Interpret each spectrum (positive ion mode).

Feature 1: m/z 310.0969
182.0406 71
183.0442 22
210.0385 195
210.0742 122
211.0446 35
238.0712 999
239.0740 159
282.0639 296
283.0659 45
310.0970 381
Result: Precursor loses C2H4 to 282.0639. RT 2.6 min.

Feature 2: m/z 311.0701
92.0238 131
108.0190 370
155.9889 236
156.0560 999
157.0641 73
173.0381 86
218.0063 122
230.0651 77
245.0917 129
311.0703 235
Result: Fragments with one fitting formula: 108.0190 C4H2N3O+, 92.0238 C4H2N3+. RT 3.4 min.

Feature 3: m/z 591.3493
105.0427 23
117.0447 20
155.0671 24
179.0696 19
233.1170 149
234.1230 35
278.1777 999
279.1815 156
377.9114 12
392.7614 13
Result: Formula candidates: C28H51N2O11+, score 0.13. RT 3.8 min.

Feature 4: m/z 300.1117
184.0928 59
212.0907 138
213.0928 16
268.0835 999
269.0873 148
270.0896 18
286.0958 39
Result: Formula candidates: C10H22NO7S+, score 0.15. RT 4.2 min.

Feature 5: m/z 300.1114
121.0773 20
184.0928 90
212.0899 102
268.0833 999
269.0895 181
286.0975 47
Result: Precursor loses CH4O to 268.0833. RT 4.2 min.

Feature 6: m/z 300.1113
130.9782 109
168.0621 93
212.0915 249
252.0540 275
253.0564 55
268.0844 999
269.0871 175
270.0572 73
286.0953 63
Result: Formula candidates: C10H22NO7S+, score 0.11. Precursor loses CH4O to 268.0844. RT 4.2 min.

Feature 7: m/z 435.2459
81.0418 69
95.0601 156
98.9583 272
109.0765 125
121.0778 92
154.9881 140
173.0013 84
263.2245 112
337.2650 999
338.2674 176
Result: Fragments with one fitting formula: 109.0765 C6H9N2+, 95.0601 C5H7N2+. RT 5.0 min.

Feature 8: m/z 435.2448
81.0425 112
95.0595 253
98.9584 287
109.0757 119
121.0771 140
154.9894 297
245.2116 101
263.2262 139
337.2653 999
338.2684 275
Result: Precursor loses H3PO4 to 337.2653. Fragments with one fitting formula: 109.0757 C6H9N2+, 95.0595 C5H7N2+. RT 5.0 min.

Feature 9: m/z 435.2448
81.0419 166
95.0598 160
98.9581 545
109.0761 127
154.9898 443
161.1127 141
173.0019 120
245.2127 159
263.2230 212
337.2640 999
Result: Fragments with one fitting formula: 109.0761 C6H9N2+, 95.0598 C5H7N2+. RT 5.0 min.

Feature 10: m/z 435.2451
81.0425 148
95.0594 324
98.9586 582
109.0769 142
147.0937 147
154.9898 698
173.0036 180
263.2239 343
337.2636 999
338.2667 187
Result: Unknown. RT 5.1 min.

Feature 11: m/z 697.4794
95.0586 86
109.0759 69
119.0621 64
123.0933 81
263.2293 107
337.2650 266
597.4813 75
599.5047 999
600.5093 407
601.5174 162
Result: Likely the lipid PA 36:4 (C39H69O8P, [M+H]+). Confidence 0.79. RT 5.3 min.
Peak formulas, by exact mass: 599.5047: C39H67O4+ loss of H3PO4 | 601.5174: C39H69O4+ loss of HO4P

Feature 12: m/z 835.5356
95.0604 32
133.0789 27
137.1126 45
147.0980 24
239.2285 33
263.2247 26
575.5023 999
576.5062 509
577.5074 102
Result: A weak lead: PI 34:2, C43H79O13P, [M+H]+. Another ion of the same compound would help confirm this. Confidence 0.65. RT 5.3 min.
Peak formulas, by exact mass: 575.5023: C37H67O4+

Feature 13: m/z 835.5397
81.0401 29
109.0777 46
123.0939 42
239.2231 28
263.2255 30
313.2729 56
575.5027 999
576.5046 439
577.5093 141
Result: Tentative composition C43H80O13P+. Another ion of the same compound would help confirm this. Confidence 0.53. RT 5.4 min.
Peak formulas, by exact mass: 313.2729: C19H37O3+ | 575.5027: C37H67O4+

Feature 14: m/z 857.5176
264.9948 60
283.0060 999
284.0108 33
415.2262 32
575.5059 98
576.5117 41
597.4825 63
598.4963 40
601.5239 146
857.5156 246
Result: Tentative composition C43H79NaO13P+. A better scan would help confirm this. Confidence 0.68. RT 5.4 min.
Peak formulas, by exact mass: 575.5059: C37H67O4+ | 857.5156: C43H79NaO13P+ precursor

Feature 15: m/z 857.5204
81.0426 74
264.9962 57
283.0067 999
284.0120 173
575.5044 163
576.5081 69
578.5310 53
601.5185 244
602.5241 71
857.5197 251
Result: Tentative composition C43H79NaO13P+. A better scan would help confirm this. Confidence 0.62. RT 5.5 min.
Peak formulas, by exact mass: 575.5044: C37H67O4+ | 857.5197: C43H79NaO13P+ precursor

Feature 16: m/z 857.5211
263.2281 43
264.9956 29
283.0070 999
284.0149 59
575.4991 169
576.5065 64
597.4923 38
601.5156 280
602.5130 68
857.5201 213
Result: Tentative composition C43H79NaO13P+. A better scan would help confirm this. Confidence 0.61. RT 5.5 min.
Peak formulas, by exact mass: 575.4991: C35H68NaO4+ | 601.5156: C37H70NaO4+ | 857.5201: C43H79NaO13P+ precursor

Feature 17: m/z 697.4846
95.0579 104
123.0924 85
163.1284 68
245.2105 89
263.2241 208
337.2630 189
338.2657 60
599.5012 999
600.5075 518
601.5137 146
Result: C39H70O8P+; most likely C39H69O8P as [M+H]+. No structure assigned. RT 5.7 min.

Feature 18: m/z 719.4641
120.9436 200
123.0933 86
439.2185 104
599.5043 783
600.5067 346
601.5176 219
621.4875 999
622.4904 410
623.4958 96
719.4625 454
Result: Tentative composition C39H69NaO8P+. Confidence 0.51. RT 5.8 min.
Peak formulas, by exact mass: 621.4875: C39H66NaO4+ loss of H3PO4 | 719.4625: C39H69NaO8P+ precursor

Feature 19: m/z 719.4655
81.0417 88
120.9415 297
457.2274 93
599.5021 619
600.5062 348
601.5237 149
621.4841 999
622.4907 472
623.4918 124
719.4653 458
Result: Tentative composition C39H69NaO8P+. Confidence 0.51. RT 5.8 min.
Peak formulas, by exact mass: 599.5021: C37H68NaO4+ | 621.4841: C39H66NaO4+ loss of H3PO4 | 622.4907: C39H67NaO4+• | 719.4653: C39H69NaO8P+ precursor

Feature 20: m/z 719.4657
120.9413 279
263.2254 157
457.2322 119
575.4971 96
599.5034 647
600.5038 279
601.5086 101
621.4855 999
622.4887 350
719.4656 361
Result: A weak lead: PA 36:4, C39H69O8P, [M+Na]+. Confidence 0.50. RT 5.9 min.
Peak formulas, by exact mass: 457.2322: C21H39NaO7P+ | 599.5034: C37H68NaO4+ | 621.4855: C39H66NaO4+ loss of H3PO4 | 719.4656: C39H69NaO8P+ precursor

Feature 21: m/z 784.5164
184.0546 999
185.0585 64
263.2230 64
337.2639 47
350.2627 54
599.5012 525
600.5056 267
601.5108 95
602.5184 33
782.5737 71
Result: Tentative composition C40H76NNaO10P+. Another ion of the same compound would help confirm this. RT 6.0 min.

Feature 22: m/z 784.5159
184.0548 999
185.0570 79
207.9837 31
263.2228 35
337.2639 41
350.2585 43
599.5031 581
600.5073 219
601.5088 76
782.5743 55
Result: Tentative composition C40H76NNaO10P+. Another ion of the same compound would help confirm this. RT 6.1 min.

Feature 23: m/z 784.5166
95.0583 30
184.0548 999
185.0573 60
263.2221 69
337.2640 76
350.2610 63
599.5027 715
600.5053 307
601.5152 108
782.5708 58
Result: Tentative composition C40H76NNaO10P+. Likely class: Glycerophospholipids. Another ion of the same compound would help confirm this. Confidence 0.84. RT 6.1 min.
Peak formulas, by exact mass: 263.2221: C14H31O4+ | 601.5152: C37H70NaO4+

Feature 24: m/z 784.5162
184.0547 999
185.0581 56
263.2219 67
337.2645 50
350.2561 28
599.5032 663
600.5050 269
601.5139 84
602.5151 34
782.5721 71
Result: Tentative composition C40H76NNaO10P+. Another ion of the same compound would help confirm this. RT 6.1 min.

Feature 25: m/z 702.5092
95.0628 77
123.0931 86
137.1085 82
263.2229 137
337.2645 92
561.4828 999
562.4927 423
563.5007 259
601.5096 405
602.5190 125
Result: Ion formula C38H73NO8P+; adduct and structure open. Likely class: Glycerophospholipids. Confidence 0.92. RT 6.1 min.
Peak formulas, by exact mass: 263.2229: C14H31O4+ | 562.4927: C32H69NO4P+ | 563.5007: C36H67O4+ | 601.5096: C38H67NO4+•

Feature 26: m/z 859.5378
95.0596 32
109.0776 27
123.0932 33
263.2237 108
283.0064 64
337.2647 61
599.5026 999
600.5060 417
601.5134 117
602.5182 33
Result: Tentative composition C45H80O13P+. A better scan would help confirm this. Confidence 0.70. RT 6.4 min.
Peak formulas, by exact mass: 283.0064: C4H12O12P+ | 599.5026: C39H67O4+

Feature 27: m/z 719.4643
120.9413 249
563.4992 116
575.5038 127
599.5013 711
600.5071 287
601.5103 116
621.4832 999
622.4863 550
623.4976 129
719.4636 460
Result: Tentative composition C39H69NaO8P+. Confidence 0.51. RT 6.5 min.
Peak formulas, by exact mass: 599.5013: C37H68NaO4+ | 621.4832: C39H66NaO4+ loss of H3PO4 | 623.4976: C39H68NaO4+ loss of HO4P

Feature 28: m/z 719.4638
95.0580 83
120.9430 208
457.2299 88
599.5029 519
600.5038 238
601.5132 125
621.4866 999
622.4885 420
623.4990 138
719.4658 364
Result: A weak lead: PA 36:4, C39H69O8P, [M+Na]+. Confidence 0.50. RT 6.5 min.
Peak formulas, by exact mass: 599.5029: C37H68NaO4+ | 621.4866: C39H66NaO4+ loss of H3PO4 | 623.4990: C39H68NaO4+ loss of HO4P | 719.4658: C39H69NaO8P+ precursor

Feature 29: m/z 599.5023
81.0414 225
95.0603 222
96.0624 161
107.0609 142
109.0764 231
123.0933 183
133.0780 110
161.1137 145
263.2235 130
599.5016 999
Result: Fragments with one fitting formula: 109.0764 C6H9N2+, 95.0603 C5H7N2+. RT 6.5 min.

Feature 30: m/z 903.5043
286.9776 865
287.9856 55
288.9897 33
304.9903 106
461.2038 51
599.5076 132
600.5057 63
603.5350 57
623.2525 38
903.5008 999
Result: A weak lead: PI 38:7, C47H77O13P, [M+Na]+. Another ion of the same compound would help confirm this. Confidence 0.63. RT 6.5 min.
Peak formulas, by exact mass: 286.9776: C4H9NaO11P+ | 903.5008: C47H77NaO13P+ precursor

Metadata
Acquired on: impact HD
Sample metadata: run type: pooled QC
Title: Mount Pisgah Mushrooms 2019 Samples
Repository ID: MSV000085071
